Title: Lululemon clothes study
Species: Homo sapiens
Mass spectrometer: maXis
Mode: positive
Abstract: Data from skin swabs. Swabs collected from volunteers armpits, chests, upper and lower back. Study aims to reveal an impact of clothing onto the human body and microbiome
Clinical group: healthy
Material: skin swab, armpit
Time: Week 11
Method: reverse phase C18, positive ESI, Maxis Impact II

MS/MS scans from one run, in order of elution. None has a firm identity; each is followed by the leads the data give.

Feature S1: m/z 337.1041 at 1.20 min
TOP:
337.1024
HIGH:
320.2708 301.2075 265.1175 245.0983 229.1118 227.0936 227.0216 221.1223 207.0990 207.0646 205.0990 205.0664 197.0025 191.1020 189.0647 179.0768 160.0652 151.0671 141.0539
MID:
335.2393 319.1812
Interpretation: Best ion formula, uncertain: C18H18NaO5+. Another ion of the same compound would help confirm this.

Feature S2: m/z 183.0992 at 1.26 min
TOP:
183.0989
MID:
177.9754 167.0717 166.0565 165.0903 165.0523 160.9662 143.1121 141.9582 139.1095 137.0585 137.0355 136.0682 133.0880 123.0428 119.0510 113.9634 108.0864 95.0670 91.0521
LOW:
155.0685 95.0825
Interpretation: Precursor loses H2O to 165.0903, C2H4 to 155.0685, CO2 to 139.1095, C2H6O to 137.0585. No confident formula. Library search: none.

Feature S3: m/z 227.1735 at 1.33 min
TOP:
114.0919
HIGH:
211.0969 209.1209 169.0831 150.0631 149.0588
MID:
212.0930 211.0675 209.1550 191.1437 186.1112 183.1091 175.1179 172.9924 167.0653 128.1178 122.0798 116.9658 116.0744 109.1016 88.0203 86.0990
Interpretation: The ion is C12H23N2O2+. This scan alone may not settle the call. Much of the strong signal is not assigned to this ion.

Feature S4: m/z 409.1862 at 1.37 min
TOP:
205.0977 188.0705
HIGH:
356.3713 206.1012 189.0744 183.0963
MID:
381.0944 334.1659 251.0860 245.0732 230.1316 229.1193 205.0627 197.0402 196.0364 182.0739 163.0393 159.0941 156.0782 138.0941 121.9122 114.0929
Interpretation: Best ion formula, uncertain: C22H25N4O4+. This scan alone may not settle the call.
Assigned peaks: m/z 114.0929 C6H12NO+ | m/z 163.0393 C9H7O3+ | m/z 188.0705 C11H10NO2+ | m/z 196.0364 C7H6N3O4+ | m/z 205.0977 C11H13N2O2+ | m/z 229.1193 C10H17N2O4+ | m/z 230.1316 C13H16N3O+ | m/z 245.0732 C16H9N2O+ | m/z 251.0860 C20H11+

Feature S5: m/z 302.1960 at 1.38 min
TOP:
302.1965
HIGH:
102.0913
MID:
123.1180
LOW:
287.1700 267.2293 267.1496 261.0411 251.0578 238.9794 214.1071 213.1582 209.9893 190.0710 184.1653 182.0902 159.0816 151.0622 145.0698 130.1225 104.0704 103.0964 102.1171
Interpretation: [M+H]+ of C15H27NO5; best candidate, uncertain: CC1(C)CC(OC(=O)CCC(=O)O)CC(C)(C)N1CCO. This scan alone may not settle the call.
Assigned peaks: m/z 102.0913 C5H12NO+ | m/z 104.0704 C4H10NO2+ | m/z 123.1180 C9H15+ | m/z 130.1225 C7H16NO+ | m/z 159.0816 C11H11O+ | m/z 190.0710 C7H12NO5+ | m/z 214.1071 C10H16NO4+ loss of C5H12O | m/z 302.1965 C15H28NO5+ (precursor)
Ranked candidates for C15H27NO5 [M+H]+: CC1(C)CC(OC(=O)CCC(=O)O)CC(C)(C)N1CCO, p=58% | CC1(C)CC(O)CC(C)(C)N1CCOC(=O)CCC(=O)O, p=4% | CCON1C(C)(C)CC(OC(=O)CCC(=O)O)CC1(C)C, p=3% | CC(O)N1C(C)(C)CC(OC(=O)CCC(=O)O)CC1(C)C, p=3% | other, p=32%

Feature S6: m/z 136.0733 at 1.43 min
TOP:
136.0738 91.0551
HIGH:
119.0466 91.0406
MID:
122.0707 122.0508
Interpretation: Best ion formula, uncertain: C6H11NNaO+.
Assigned peaks: m/z 119.0466 C6H8NaO+ loss of NH3 | m/z 136.0738 C6H11NNaO+ (precursor)

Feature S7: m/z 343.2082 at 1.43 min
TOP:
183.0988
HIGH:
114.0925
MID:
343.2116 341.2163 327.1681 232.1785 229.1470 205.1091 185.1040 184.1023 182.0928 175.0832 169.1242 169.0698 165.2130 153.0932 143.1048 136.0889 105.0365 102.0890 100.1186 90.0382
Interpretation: The ion is C16H32NaO6+. This scan alone may not settle the call.
Assigned peaks: m/z 169.0698 C5H13O6+ | m/z 169.1242 C10H17O2+ | m/z 183.0988 C8H16NaO3+ | m/z 205.1091 C9H17O5+ | m/z 343.2116 C16H32NaO6+ (precursor)

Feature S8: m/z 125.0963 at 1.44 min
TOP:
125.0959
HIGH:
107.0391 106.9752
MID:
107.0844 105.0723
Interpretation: C8H13O+; most likely C8H12O as [M+H]+. No structure assigned.

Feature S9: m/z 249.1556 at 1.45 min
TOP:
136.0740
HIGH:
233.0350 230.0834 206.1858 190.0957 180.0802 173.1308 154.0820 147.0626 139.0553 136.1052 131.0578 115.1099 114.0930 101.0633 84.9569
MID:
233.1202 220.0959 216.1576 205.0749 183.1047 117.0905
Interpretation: The ion is C12H22N2NaO2+. This scan alone may not settle the call.

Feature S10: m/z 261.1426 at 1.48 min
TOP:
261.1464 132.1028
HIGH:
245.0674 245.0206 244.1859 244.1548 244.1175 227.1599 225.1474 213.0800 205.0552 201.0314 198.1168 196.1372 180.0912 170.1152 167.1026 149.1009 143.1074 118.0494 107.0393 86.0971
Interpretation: The ion is C11H21N2O5+. This scan alone may not settle the call. Much of the strong signal is not assigned to this ion.

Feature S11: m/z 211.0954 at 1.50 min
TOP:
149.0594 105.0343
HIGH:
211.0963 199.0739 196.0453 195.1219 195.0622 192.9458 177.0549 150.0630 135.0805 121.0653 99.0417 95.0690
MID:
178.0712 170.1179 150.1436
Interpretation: Best ion formula, uncertain: C11H15O4+.
Assigned peaks: m/z 105.0343 C7H5O+ | m/z 121.0653 C8H9O+ loss of C3H6O3 | m/z 135.0805 C9H11O+ loss of C2H4O3 | m/z 149.0594 C9H9O2+ loss of C2H6O2 | m/z 177.0549 C10H9O3+ loss of CH6O | m/z 211.0963 C11H15O4+ (precursor)
Ranked candidates for C11H14O4 [M+H]+: 2-(2-Hydroxyethoxy)ethyl benzoate, O=C(OCCOCCO)c1ccccc1, p=46% | other, p=54%

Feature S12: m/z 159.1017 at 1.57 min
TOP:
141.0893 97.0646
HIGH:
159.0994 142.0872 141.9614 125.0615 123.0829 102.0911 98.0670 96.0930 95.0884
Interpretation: C8H15O3+; most likely C8H14O3 as [M+H]+. No structure assigned.
Assigned peaks: m/z 97.0646 C6H9O+ loss of C2H6O2 | m/z 125.0615 C7H9O2+ loss of CH6O | m/z 141.0893 C8H13O2+ loss of H2O
Ranked candidates for C8H14O3 [M+H]+: 7a-methyl-2,3,3a,5,6,7-hexahydrofuro[3,2-b]pyran-3-ol, CC12CCCOC1C(O)CO2, p=13% | 4-hydroxy-4-propan-2-yloxan-2-one, CC(C)C1(O)CCOC(=O)C1, p=6% | 4-(1-hydroxyethyl)-4-methyloxan-2-one, CC(O)C1(C)CCOC(=O)C1, p=5% | other, p=76%

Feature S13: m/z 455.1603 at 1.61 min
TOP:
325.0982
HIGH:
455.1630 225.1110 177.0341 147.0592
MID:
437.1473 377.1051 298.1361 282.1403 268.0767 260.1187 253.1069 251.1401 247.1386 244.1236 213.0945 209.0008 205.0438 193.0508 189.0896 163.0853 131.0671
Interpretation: Precursor loses H2O to 437.1473. No confident formula. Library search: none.

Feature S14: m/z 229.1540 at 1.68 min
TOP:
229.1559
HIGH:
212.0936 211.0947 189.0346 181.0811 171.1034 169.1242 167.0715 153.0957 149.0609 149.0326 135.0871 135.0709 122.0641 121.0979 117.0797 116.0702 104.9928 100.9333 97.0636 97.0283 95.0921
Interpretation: Best ion formula, uncertain: C11H21N2O3+. This scan alone may not settle the call.

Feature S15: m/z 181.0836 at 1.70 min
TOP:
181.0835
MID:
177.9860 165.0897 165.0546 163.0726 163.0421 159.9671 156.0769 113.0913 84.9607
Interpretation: Best ion formula, uncertain: C8H14NaO3+. Another ion of the same compound would help confirm this.

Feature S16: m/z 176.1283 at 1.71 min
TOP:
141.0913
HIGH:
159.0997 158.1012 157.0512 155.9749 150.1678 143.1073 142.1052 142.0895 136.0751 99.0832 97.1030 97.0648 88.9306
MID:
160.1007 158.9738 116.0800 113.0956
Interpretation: The ion is C8H18NO3+.

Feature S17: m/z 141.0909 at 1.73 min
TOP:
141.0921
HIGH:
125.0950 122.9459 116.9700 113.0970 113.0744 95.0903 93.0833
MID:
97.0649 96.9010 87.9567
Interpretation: The ion is C8H13O2+.

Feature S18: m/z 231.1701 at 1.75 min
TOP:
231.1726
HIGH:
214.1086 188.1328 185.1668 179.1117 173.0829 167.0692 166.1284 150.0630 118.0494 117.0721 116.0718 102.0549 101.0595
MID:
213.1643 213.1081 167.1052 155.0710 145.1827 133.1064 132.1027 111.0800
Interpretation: Best ion formula, uncertain: C11H23N2O3+.

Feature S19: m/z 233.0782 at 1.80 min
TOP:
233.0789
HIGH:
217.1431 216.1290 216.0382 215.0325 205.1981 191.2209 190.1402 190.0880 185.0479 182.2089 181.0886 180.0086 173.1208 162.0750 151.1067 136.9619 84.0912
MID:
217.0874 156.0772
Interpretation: Best ion formula, uncertain: C11H14NaO4+. Another ion of the same compound would help confirm this. Much of the strong signal is not assigned to this ion.

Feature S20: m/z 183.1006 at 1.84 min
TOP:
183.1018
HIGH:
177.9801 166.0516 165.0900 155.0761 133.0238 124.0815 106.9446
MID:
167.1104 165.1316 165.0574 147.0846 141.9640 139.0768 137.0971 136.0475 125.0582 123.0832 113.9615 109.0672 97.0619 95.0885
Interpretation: Best ion formula, uncertain: C10H15O3+. Much of the strong signal is not assigned to this ion.

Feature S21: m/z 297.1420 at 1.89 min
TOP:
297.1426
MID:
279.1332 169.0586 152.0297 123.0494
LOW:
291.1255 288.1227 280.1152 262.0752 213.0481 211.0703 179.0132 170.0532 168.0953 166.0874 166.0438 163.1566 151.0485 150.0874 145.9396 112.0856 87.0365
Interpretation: Best ion formula, uncertain: C12H22N2NaO5+. This scan alone may not settle the call.

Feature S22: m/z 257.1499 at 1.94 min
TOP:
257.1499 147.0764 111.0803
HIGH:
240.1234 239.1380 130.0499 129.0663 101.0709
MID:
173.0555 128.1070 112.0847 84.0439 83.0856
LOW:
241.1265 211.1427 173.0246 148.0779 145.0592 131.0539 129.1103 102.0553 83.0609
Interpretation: C12H21N2O4+; most likely C12H20N2O4 as [M+H]+. No structure assigned. Likely class: Carboxylic acids and derivatives.
Assigned peaks: m/z 83.0856 C6H11+ | m/z 84.0439 C4H6NO+ | m/z 101.0709 C4H9N2O+ | m/z 111.0803 C7H11O+ | m/z 128.1070 C7H14NO+ | m/z 129.0663 C5H9N2O2+ | m/z 130.0499 C5H8NO3+ | m/z 147.0764 C5H11N2O3+ | m/z 173.0555 C6H9N2O4+ loss of C6H12 | m/z 211.1427 C11H19N2O2+ loss of CH2O2 | m/z 239.1380 C12H19N2O3+ loss of H2O | m/z 240.1234 C12H18NO4+ loss of NH3 | m/z 257.1499 C12H21N2O4+ (precursor)
Ranked candidates for C12H20N2O4 [M+H]+: N(2)-[(2E)-3-methylhex-2-enoyl]-glutamine, CCCC(C)=CC(=O)NC(CCC(N)=O)C(=O)O, p=17% | 5-amino-2-(hept-2-enoylamino)-5-oxopentanoic acid, CCCCC=CC(=O)NC(CCC(N)=O)C(=O)O (in silico), p=6% | other, p=77%
